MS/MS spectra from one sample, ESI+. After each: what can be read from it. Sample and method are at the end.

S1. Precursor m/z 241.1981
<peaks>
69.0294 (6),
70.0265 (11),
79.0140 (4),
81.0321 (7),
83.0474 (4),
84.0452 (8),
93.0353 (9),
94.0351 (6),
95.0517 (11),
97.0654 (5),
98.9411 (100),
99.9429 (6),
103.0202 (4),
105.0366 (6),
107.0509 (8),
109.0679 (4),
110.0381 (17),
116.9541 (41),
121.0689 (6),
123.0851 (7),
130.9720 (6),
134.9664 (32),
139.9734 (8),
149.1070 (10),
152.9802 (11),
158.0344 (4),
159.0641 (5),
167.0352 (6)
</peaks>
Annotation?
No confident formula. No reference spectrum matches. RT 4.7 min.

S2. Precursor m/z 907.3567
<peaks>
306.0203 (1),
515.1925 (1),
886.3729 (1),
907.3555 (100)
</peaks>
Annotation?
Tentative composition C42H60NaO20+. A better scan would help confirm this. RT 6.6 min.

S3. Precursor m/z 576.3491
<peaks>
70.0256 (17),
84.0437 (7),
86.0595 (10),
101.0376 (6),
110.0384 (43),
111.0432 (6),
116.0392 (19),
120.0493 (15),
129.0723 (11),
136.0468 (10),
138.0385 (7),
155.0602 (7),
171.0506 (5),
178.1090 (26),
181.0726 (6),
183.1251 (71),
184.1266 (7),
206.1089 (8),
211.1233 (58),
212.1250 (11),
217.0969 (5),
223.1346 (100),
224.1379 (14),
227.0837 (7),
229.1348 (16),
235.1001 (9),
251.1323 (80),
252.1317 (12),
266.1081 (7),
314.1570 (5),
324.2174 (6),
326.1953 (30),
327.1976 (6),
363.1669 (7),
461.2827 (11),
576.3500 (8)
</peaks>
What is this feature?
Fragments with one fitting formula: 86.0595 C4H8NO+, 84.0437 C4H6NO+. No confident formula. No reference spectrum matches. RT 4.3 min.

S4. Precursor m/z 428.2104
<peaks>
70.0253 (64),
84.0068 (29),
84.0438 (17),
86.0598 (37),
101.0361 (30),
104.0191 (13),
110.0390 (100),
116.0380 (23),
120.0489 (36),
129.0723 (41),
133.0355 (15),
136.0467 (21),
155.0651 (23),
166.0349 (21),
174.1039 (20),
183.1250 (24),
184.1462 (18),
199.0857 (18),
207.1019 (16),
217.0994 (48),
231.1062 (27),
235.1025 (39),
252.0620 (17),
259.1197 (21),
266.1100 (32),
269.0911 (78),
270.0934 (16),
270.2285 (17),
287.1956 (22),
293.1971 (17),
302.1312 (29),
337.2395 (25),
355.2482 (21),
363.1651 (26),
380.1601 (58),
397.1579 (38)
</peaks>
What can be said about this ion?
Reads as calcium adduct ion (CaC17H39NO6Cl+). RT 4.4 min.

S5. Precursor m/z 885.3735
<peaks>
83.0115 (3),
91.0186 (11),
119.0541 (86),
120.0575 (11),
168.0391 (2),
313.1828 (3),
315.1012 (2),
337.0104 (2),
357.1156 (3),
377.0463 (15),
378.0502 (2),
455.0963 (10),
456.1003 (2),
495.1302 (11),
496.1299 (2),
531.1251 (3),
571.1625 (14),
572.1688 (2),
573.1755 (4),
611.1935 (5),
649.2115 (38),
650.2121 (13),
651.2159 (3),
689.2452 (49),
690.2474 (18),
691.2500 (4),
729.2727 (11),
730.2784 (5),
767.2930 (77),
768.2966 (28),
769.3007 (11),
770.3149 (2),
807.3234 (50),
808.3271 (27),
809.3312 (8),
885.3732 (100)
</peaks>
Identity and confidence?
Tentative composition C42H61O20+. This ion alone may not settle the call. RT 6.6 min.

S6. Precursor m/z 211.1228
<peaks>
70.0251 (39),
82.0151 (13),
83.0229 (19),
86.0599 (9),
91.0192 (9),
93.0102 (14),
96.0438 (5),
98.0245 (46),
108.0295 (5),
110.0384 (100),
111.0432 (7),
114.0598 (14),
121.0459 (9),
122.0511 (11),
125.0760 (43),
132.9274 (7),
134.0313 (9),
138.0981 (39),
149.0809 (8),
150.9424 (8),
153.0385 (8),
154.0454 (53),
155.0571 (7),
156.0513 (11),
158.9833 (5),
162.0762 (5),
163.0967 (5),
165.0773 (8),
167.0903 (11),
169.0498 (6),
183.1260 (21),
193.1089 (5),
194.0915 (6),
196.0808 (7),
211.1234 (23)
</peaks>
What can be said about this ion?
No confident formula. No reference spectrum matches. RT 4.4 min.

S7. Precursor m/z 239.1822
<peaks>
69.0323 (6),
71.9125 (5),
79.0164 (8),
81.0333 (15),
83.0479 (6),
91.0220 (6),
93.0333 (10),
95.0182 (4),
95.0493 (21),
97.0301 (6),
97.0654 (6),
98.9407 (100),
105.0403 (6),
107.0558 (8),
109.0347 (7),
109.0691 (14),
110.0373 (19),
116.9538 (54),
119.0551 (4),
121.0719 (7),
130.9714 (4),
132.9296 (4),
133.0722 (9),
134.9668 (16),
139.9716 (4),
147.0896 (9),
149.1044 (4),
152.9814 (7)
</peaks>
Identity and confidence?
No confident formula. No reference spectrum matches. RT 4.7 min.

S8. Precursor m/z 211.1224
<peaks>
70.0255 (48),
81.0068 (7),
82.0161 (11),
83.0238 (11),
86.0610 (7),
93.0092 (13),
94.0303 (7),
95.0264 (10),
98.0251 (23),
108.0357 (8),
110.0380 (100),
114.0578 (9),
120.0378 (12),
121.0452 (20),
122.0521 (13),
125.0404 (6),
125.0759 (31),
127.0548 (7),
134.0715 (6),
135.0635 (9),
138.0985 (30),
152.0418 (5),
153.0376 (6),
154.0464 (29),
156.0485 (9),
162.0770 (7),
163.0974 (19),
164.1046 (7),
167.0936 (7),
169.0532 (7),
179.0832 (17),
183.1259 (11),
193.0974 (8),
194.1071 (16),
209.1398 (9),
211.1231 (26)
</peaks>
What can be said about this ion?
Neutral losses: CO to 183.1259. Fragments with one fitting formula: 127.0548 C10H7+. No confident formula. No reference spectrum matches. RT 4.3 min.

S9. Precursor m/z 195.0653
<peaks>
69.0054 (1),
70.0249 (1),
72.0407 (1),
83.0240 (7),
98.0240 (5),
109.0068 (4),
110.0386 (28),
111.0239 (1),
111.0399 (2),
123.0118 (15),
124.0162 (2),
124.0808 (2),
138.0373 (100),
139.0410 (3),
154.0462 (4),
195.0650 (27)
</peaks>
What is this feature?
No confident formula. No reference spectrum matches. RT 5.6 min.

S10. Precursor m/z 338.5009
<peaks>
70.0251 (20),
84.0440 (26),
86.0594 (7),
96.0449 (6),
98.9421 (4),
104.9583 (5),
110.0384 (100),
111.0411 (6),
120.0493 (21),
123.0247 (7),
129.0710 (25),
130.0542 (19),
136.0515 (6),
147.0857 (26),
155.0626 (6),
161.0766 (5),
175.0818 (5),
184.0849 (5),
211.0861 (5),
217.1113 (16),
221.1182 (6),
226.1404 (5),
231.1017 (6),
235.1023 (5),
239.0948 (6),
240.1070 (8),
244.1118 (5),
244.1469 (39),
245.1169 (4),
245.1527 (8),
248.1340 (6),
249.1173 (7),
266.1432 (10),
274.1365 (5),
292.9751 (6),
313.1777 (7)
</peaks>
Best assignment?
Fragments with one fitting formula: 96.0449 C5H6NO+, 86.0594 C4H8NO+, 84.0440 C4H6NO+. Often a marker: 84.0440 (glutamate or glutamine fragment); isomers are possible. No confident formula. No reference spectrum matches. RT 5.0 min.

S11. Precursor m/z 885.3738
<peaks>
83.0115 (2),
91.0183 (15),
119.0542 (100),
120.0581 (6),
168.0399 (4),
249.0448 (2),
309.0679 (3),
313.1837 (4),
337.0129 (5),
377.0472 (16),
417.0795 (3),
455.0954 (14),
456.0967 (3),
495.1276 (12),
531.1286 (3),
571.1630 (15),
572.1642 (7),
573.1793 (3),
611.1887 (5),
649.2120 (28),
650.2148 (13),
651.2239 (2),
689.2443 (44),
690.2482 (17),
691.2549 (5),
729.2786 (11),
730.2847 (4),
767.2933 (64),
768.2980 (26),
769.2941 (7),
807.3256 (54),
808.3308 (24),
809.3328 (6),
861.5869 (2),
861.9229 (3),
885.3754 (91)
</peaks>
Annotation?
Tentative composition C42H61O20+. This ion alone may not settle the call. RT 6.6 min.
Fragment ions: m/z 455.0954 C23H19O10+ | m/z 571.1630 C25H31O15+ | m/z 649.2120 C31H37O15+ | m/z 729.2786 C30H49O20+ | m/z 769.2941 C36H49O18+ | m/z 807.3256 C36H55O20+ (loss of C6H6) | m/z 885.3754 precursor

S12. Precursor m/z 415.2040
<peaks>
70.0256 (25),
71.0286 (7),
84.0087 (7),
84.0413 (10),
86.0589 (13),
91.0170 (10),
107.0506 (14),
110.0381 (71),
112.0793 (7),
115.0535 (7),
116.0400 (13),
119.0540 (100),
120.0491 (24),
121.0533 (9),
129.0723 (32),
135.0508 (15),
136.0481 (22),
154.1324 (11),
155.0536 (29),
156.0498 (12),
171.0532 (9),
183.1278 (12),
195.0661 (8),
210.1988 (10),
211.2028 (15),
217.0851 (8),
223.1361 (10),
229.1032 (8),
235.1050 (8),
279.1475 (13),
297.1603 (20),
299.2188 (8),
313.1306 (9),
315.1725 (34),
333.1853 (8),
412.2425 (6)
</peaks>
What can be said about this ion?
Fragments with one fitting formula: 115.0535 C9H7+, 84.0087 C3H2NO2+. No confident formula. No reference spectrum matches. RT 4.6 min.

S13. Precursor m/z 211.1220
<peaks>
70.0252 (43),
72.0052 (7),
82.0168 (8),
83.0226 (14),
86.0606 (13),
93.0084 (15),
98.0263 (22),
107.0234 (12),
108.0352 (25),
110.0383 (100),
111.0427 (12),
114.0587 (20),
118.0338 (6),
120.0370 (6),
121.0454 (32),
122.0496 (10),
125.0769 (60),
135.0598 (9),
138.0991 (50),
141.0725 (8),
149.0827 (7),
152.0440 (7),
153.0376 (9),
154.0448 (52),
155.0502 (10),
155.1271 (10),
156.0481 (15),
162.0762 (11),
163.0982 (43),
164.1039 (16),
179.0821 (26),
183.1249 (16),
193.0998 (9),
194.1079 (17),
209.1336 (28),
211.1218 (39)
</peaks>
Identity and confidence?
No confident formula. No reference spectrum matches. RT 4.3 min.

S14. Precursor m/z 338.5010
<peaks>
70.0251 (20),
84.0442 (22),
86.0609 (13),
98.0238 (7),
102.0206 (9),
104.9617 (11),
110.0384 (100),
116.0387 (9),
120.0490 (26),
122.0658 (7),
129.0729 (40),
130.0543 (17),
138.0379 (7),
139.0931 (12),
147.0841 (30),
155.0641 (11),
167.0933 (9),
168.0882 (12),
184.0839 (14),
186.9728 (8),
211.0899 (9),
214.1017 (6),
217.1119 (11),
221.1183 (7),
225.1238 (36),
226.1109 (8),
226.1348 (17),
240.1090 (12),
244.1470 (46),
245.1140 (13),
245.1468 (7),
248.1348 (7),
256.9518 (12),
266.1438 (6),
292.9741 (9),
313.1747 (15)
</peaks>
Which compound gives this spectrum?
Fragments with one fitting formula: 98.0238 C4H4NO2+, 84.0442 C4H6NO+. Often a marker: 84.0442 (glutamate or glutamine fragment); isomers are possible. No confident formula. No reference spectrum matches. RT 5.1 min.

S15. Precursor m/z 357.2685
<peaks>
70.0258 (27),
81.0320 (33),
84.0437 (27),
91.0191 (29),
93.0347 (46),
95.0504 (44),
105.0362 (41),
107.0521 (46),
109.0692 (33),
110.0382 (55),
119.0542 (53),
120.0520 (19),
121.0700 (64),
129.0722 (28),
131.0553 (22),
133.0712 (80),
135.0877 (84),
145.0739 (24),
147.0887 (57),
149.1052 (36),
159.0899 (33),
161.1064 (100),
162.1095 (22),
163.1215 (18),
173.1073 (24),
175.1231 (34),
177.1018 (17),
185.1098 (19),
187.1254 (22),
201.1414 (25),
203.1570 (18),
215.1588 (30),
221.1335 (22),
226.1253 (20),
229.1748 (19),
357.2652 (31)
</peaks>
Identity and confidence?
Fragments with one fitting formula: 84.0437 C4H6NO+. Often a marker: 84.0437 (glutamate or glutamine fragment); isomers are possible. No confident formula. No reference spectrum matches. RT 4.3 min.

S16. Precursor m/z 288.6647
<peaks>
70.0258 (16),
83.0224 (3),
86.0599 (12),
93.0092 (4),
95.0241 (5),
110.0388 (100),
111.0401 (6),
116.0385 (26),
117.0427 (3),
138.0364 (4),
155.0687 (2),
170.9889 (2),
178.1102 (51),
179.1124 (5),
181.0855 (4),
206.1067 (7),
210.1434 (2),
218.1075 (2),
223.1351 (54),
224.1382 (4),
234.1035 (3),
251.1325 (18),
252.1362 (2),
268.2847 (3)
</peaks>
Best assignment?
Fragments with one fitting formula: 86.0599 C4H8NO+. No confident formula. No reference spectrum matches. RT 5.3 min.

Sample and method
Species: Paenibacillus
MS platform: impact HD
Preparation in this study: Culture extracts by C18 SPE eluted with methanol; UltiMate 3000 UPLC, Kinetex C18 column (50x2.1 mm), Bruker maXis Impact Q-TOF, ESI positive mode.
Time: 48 h
Material: bacterial culture extract
Medium: BHI
Title: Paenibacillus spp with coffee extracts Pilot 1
